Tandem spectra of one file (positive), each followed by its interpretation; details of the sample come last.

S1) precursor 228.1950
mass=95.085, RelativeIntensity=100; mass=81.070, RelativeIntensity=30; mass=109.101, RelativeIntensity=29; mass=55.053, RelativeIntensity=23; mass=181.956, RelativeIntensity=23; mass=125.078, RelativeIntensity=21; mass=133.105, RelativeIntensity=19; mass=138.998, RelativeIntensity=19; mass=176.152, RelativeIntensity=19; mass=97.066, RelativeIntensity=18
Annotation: Ion formula C13H26NO2+; adduct and structure open. Some main peaks are unassigned, so the spectrum may be mixed. It comes off at 509 s.

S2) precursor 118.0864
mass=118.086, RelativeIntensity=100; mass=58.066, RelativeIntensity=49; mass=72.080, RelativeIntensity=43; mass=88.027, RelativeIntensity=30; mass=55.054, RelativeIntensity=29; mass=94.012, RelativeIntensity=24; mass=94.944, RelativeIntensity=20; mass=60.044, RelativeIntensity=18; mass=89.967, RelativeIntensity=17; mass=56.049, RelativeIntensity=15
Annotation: Neutral losses: CH2O2 to 72.080, C2H4O2 to 58.066. Best ion formula, uncertain: C5H12NO2+. It comes off at 509 s.

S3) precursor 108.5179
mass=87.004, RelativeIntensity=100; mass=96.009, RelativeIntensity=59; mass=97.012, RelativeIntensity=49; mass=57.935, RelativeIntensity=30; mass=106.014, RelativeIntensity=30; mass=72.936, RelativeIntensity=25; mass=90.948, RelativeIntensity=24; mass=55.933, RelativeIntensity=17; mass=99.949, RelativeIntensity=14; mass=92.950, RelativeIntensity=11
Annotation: No confident formula. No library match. It comes off at 511 s.

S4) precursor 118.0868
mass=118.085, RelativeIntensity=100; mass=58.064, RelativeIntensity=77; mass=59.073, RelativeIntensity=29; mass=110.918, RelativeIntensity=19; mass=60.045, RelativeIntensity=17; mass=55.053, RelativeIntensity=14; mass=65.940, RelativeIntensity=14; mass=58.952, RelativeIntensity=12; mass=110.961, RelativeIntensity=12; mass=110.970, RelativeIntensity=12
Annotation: Ion formula C5H12NO2+; adduct and structure open. This scan alone may not settle the call. It comes off at 511 s.

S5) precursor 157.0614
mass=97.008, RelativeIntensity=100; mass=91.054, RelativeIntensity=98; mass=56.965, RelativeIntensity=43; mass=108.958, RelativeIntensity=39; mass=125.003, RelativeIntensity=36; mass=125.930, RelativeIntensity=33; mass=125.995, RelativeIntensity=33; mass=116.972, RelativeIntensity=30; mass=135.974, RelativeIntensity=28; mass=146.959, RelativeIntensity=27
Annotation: No confident formula. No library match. It comes off at 512 s.

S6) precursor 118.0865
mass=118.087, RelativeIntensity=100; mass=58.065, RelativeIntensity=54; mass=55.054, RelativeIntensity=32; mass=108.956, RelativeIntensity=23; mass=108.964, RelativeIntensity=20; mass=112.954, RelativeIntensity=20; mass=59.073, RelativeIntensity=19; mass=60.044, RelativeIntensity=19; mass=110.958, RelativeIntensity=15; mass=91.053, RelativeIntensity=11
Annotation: Neutral losses: C2H4O2 to 58.065. Ion formula C5H12NO2+; adduct and structure open. It comes off at 513 s.

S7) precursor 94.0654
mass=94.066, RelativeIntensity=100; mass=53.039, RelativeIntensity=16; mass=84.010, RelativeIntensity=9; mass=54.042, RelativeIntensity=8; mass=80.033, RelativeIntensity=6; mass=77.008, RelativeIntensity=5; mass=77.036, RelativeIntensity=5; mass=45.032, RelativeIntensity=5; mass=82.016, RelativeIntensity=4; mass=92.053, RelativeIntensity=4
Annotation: Best ion formula, uncertain: C6H8N+. It comes off at 514 s.

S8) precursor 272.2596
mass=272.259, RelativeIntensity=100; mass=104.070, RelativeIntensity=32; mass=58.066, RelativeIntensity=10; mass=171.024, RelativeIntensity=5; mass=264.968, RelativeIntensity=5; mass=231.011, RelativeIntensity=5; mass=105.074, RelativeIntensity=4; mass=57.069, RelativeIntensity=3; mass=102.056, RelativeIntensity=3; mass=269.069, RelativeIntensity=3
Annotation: Likely formula C16H33NO2 ([M+H]+, ion C16H34NO2+). This scan alone may not settle the call. It comes off at 516 s.
Chance of each structure: 2-(Dodecyldimethylammonio)acetate, CCCCCCCCCCCC[N+](C)(C)CC(=O)[O-] as [M+H]+, p=0.45 | Dodecyl methacrylate, C=C(C)C(=O)OCCCCCCCCCCCC as [M+NH4]+, p=0.04 | none of these, p=0.51

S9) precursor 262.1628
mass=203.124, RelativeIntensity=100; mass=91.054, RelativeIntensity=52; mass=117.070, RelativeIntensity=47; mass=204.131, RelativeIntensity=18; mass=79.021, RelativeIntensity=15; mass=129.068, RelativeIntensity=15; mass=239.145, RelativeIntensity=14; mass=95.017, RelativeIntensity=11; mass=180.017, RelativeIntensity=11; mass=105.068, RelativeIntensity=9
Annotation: No confident formula. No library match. It comes off at 516 s.

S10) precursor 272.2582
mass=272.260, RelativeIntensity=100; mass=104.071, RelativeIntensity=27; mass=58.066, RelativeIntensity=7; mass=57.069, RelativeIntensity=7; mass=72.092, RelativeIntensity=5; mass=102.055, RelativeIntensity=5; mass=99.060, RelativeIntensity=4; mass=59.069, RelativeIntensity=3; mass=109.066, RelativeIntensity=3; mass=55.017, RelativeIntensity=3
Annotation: Ranked ion formulas (unconfirmed): C16H34NO2+, score 0.47. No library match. It comes off at 517 s.

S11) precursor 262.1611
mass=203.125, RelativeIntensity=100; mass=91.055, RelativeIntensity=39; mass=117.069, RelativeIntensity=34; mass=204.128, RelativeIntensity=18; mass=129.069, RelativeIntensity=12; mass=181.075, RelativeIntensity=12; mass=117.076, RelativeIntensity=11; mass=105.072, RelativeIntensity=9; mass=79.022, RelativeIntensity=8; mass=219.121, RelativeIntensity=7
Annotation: No confident formula. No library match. It comes off at 517 s.

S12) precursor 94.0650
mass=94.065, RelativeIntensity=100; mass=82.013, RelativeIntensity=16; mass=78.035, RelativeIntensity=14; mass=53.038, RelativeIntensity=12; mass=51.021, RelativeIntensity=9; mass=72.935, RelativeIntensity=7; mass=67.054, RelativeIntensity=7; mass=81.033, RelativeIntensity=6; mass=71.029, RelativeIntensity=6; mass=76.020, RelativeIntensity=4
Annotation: Neutral losses: HCN to 67.054. Ion formula C6H8N+; adduct and structure open. It comes off at 517 s.

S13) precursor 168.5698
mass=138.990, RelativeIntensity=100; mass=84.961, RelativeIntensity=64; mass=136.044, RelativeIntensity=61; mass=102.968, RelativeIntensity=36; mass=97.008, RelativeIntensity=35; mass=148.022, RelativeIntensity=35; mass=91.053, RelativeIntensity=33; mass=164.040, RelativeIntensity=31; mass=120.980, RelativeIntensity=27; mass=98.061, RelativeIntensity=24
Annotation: No confident formula. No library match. It comes off at 518 s.

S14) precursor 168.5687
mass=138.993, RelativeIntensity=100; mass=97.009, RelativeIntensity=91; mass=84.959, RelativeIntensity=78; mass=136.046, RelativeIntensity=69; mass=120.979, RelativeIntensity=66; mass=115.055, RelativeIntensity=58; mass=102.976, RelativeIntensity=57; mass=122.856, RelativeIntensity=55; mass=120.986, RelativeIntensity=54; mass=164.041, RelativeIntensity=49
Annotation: No confident formula. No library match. It comes off at 519 s.

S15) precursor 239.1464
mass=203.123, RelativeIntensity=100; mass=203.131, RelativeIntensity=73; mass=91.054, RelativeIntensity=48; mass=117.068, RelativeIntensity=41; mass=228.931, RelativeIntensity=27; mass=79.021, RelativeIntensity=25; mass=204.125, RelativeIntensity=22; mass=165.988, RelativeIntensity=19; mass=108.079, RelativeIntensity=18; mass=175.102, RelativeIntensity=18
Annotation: No confident formula. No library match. It comes off at 520 s.

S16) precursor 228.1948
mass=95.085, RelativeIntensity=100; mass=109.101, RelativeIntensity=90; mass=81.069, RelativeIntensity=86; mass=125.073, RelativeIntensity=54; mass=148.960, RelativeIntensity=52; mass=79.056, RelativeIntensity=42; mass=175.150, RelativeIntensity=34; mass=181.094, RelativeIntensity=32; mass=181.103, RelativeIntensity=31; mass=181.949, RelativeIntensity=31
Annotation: Best ion formula, uncertain: C13H26NO2+. Some main peaks are unassigned, so the spectrum may be mixed. It comes off at 520 s.

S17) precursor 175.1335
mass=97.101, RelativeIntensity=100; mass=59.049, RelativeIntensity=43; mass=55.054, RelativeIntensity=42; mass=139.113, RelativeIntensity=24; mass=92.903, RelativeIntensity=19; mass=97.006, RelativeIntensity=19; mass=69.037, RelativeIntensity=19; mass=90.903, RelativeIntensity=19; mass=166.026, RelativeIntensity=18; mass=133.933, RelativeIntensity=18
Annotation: Neutral losses: 2 H2O to 139.113. Ion formula C9H19O3+; adduct and structure open. This scan alone may not settle the call. Some main peaks are unassigned, so the spectrum may be mixed. It comes off at 525 s.

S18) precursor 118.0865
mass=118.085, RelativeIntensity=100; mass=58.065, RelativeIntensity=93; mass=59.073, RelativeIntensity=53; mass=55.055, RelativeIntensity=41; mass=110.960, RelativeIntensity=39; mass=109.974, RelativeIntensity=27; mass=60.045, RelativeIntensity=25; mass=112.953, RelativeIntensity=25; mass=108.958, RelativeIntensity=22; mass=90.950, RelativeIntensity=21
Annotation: Neutral losses: C2H4O2 to 58.065. Ion formula C5H12NO2+; adduct and structure open. It comes off at 526 s.

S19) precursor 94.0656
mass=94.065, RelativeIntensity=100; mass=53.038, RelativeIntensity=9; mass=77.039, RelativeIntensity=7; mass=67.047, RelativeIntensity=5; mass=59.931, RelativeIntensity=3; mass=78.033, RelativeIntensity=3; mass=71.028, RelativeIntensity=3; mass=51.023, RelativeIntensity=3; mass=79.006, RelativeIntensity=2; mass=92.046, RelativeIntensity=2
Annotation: Neutral losses: NH3 to 77.039. No confident formula. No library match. It comes off at 527 s.

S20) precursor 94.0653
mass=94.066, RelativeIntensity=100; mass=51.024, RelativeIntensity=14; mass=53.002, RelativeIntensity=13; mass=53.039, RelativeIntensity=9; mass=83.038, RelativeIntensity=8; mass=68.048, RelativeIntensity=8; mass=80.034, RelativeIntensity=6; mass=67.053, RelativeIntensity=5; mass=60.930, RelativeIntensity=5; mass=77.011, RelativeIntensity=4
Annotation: Best ion formula, uncertain: C6H8N+. It comes off at 529 s.

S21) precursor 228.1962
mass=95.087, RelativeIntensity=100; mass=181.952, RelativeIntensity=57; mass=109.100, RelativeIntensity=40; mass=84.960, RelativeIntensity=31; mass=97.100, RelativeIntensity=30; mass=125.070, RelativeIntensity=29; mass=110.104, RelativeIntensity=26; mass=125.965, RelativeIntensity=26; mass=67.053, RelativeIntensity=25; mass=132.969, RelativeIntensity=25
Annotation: Ion formula C13H26NO2+; adduct and structure open. This scan alone may not settle the call. Some main peaks are unassigned, so the spectrum may be mixed. It comes off at 531 s.

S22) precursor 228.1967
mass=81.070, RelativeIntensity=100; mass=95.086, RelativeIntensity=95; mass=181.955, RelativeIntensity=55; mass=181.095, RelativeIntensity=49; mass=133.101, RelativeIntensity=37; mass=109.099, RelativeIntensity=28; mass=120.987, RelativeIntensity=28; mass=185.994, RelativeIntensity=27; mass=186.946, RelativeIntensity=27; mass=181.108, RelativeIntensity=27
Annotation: Ion formula C13H26NO2+; adduct and structure open. This scan alone may not settle the call. Some main peaks are unassigned, so the spectrum may be mixed. It comes off at 532 s.

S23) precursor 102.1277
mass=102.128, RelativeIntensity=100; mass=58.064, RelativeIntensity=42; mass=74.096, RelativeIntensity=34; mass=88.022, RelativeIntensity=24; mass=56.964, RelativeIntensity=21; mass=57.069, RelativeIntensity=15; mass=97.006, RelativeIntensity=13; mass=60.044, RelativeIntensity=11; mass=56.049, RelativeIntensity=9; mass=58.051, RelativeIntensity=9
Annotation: Neutral losses: C2H4 to 74.096. Tentatively Triethylamine, CCN(CC)CC (C6H15N, [M+H]+). It comes off at 533 s.

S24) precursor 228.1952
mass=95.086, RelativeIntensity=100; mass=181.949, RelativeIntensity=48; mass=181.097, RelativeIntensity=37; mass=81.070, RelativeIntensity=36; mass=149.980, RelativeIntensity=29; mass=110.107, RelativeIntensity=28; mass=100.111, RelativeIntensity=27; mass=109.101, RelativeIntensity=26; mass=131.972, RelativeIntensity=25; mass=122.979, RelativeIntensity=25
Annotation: Ion formula C13H26NO2+; adduct and structure open. Some main peaks are unassigned, so the spectrum may be mixed. It comes off at 533 s.

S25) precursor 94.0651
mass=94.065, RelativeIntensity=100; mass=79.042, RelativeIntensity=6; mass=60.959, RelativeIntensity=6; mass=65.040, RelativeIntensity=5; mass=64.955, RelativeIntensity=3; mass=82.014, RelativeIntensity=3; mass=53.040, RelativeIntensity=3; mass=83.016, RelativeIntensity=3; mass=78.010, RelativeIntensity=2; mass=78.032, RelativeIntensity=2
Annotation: Ion formula C6H8N+; adduct and structure open. It comes off at 536 s.

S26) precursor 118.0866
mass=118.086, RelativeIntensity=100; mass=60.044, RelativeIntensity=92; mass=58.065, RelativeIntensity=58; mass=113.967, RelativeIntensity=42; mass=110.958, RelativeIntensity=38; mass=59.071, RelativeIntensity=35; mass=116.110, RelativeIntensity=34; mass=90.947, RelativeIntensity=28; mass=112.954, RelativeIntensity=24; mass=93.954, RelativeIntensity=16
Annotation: Neutral losses: C2H4O2 to 58.065. Best ion formula, uncertain: C5H12NO2+. Some main peaks are unassigned, so the spectrum may be mixed. It comes off at 540 s.

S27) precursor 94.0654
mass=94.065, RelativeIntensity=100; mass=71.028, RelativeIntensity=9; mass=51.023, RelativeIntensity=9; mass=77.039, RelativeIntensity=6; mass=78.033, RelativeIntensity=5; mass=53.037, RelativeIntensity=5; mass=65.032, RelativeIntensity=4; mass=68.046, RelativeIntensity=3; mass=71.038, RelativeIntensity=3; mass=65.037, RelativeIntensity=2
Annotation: Neutral losses: NH3 to 77.039. Best ion formula, uncertain: C6H8N+. It comes off at 540 s.

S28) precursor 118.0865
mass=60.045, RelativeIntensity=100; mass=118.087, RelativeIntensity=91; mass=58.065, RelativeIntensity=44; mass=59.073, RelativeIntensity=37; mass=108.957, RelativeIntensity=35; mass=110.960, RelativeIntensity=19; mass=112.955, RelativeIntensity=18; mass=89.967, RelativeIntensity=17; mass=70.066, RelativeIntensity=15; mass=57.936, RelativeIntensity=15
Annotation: Neutral losses: C2H4O2 to 58.065. Best ion formula, uncertain: C5H12NO2+. It comes off at 540 s.

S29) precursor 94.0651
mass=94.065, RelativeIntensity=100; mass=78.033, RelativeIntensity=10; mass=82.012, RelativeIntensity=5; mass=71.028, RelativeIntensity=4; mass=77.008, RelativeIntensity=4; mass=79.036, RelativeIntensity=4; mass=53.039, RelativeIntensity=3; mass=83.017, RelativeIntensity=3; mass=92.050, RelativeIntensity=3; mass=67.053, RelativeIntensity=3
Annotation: Likely formula C6H7N ([M+H]+, ion C6H8N+). It comes off at 542 s.

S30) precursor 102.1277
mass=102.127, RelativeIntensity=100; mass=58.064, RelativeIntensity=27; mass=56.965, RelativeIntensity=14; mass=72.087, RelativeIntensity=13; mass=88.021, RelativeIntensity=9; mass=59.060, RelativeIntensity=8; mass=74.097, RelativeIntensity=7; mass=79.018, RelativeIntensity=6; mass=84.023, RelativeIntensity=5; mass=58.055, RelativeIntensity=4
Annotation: Neutral losses: C2H4 to 74.097. Ion formula C6H16N+; adduct and structure open. This scan alone may not settle the call. It comes off at 542 s.

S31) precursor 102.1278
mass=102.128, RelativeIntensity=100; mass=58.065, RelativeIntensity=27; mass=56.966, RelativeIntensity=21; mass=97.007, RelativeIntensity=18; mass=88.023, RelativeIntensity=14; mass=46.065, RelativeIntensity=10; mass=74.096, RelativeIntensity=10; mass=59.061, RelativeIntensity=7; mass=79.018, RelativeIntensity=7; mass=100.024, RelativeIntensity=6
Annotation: Neutral losses: C2H4 to 74.096, C4H8 to 46.065. Tentatively Triethylamine, CCN(CC)CC (C6H15N, [M+H]+). It comes off at 544 s.

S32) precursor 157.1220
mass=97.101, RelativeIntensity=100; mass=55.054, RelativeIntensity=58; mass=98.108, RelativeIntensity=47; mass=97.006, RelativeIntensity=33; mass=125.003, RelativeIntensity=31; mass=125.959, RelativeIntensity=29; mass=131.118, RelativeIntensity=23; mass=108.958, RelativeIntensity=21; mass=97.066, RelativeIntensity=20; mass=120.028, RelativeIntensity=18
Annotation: Neutral losses: C2H4O2 to 97.101. Ion formula C9H17O2+; adduct and structure open. Some main peaks are unassigned, so the spectrum may be mixed. It comes off at 547 s.

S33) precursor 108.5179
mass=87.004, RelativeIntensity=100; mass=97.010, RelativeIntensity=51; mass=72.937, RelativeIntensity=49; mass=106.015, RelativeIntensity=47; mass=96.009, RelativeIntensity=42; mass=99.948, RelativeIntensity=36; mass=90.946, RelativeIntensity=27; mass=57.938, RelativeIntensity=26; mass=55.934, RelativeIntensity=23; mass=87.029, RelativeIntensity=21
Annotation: No confident formula. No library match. It comes off at 547 s.

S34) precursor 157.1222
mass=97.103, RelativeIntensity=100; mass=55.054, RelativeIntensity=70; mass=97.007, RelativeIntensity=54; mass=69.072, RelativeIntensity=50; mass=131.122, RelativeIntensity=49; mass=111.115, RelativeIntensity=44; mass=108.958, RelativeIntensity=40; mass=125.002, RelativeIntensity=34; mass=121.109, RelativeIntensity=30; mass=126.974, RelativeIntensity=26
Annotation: Ion formula C9H17O2+; adduct and structure open. Some main peaks are unassigned, so the spectrum may be mixed. It comes off at 547 s.

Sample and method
Instrument: UHPLC-ESI-MS qTof
Run details: run type: blank
Study: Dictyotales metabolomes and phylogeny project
